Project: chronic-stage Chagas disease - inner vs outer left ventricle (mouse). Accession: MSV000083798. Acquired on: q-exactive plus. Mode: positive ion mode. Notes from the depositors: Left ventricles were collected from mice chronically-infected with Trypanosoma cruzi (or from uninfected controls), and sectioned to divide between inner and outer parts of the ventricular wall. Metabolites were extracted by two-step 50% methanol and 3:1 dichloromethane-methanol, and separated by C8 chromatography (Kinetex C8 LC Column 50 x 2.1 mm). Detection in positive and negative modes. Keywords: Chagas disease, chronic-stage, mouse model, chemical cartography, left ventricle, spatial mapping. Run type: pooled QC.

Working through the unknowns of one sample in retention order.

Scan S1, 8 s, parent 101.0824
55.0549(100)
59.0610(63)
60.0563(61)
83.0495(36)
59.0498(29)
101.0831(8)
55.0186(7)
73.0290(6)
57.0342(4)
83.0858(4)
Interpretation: The ion is C3H9N4+. Some main peaks are unassigned, so the spectrum may be mixed.

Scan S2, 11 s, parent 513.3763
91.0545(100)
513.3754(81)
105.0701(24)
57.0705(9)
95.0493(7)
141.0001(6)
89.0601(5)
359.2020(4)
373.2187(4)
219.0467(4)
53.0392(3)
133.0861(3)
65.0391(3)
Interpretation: Best ion formula, uncertain: C33H53O2S+.
Peaks:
513.3754 precursor
141.0001 C6H5O2S+
105.0701 C8H9+
95.0493 C6H7O+
91.0545 C7H7+
57.0705 C4H9+
Structure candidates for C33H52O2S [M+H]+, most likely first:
CCCCCCCCCCCc1ccc(S(=O)(=O)c2ccc(CCCCCCCCCC)cc2)cc1 (in silico) 19%
other 81%

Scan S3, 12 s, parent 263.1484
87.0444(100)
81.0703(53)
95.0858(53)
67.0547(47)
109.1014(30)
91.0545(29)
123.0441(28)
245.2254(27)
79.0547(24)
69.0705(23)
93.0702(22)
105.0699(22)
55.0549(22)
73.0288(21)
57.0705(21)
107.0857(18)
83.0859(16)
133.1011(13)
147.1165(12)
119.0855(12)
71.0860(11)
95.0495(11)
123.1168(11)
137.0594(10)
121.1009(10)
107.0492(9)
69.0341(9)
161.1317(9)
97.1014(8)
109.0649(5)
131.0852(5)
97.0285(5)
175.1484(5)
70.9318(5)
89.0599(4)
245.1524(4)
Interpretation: Best ion formula, uncertain: C12H23O6+.
Peaks:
147.1165 C11H15+
137.0594 C8H9O2+
131.0852 C10H11+
123.1168 C9H15+
123.0441 C7H7O2+
121.1009 C9H13+
119.0855 C9H11+
109.1014 C8H13+
109.0649 C7H9O+
107.0857 C8H11+
107.0492 C7H7O+
105.0699 C8H9+
97.1014 C7H13+
97.0285 C5H5O2+
95.0858 C7H11+
95.0495 C6H7O+
93.0702 C7H9+
91.0545 C7H7+
89.0599 C4H9O2+
87.0444 C4H7O2+
83.0859 C6H11+
81.0703 C6H9+
79.0547 C6H7+
73.0288 C3H5O2+
71.0860 C5H11+
69.0705 C5H9+
69.0341 C4H5O+
67.0547 C5H7+
57.0705 C4H9+
55.0549 C4H7+

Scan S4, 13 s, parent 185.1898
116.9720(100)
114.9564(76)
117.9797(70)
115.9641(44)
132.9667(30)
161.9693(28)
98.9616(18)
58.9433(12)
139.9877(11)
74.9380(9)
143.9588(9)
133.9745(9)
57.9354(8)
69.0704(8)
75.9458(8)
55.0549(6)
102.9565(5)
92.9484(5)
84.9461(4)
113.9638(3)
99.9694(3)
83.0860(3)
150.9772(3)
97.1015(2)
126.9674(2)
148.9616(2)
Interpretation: Likely inorganic or metal-containing ion.

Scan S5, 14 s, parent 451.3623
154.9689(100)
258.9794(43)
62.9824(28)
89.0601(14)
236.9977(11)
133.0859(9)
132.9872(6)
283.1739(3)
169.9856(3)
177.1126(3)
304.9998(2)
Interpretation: The ion is C24H51O7+. A better scan would help confirm this. Some main peaks are unassigned, so the spectrum may be mixed.

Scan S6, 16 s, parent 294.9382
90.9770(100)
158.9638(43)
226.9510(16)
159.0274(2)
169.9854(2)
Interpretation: Likely inorganic or metal-containing ion.

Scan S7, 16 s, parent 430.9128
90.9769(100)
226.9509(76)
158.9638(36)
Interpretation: Likely inorganic or metal-containing ion.

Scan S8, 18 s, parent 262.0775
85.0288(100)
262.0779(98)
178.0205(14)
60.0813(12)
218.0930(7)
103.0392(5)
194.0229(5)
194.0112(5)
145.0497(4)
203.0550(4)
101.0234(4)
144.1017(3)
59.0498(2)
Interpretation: By mass alone: 60.0813 C3H10N+. No confident formula. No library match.

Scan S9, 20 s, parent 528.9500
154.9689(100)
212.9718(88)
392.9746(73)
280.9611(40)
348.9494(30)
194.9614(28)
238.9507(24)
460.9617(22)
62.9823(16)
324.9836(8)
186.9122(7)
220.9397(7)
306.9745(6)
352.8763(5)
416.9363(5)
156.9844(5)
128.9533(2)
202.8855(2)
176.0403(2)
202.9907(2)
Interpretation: Likely inorganic or metal-containing ion.

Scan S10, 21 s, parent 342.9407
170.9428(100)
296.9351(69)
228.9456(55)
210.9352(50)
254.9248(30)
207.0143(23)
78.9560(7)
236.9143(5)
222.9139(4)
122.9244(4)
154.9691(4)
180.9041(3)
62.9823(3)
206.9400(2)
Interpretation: Likely inorganic or metal-containing ion.

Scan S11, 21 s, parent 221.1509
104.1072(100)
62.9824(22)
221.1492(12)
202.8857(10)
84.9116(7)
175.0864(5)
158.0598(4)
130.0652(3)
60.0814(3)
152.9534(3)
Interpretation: The ion is C12H22NaO2+. Another ion of the same compound would help confirm this. Some main peaks are unassigned, so the spectrum may be mixed.

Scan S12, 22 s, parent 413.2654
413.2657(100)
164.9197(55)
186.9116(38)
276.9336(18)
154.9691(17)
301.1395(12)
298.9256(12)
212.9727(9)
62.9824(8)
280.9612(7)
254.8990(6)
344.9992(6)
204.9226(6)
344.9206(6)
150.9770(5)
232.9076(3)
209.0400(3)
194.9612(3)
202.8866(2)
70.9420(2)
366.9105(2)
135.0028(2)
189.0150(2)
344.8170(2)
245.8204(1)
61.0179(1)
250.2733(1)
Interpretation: Best ion formula, uncertain: C24H38NaO4+. A better scan would help confirm this.

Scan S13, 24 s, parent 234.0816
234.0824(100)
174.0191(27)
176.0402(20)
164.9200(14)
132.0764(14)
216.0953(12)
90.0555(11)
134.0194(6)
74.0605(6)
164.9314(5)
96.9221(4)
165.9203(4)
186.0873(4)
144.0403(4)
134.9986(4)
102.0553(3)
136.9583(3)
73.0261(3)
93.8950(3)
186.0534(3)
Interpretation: By mass alone: 102.0553 C4H8NO2+, 90.0555 C3H8NO2+, 74.0605 C3H8NO+. No confident formula. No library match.

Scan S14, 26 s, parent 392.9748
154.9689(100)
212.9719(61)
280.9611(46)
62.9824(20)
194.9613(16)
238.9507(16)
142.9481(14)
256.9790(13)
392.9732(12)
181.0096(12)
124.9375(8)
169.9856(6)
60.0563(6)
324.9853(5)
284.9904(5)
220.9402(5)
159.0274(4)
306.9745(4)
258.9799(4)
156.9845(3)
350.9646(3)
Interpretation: Likely inorganic or metal-containing ion.

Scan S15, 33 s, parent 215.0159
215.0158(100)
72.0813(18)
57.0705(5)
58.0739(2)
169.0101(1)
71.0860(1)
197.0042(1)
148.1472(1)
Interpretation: Best ion formula, uncertain: C6H8NaO7+. A better scan would help confirm this.

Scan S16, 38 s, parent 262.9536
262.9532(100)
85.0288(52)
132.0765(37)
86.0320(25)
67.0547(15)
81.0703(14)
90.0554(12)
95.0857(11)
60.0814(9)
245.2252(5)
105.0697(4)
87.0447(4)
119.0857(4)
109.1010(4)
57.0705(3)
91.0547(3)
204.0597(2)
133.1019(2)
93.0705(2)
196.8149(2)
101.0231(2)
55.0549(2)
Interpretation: By mass alone: 60.0814 C3H10N+, 57.0705 C4H9+. No confident formula. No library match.
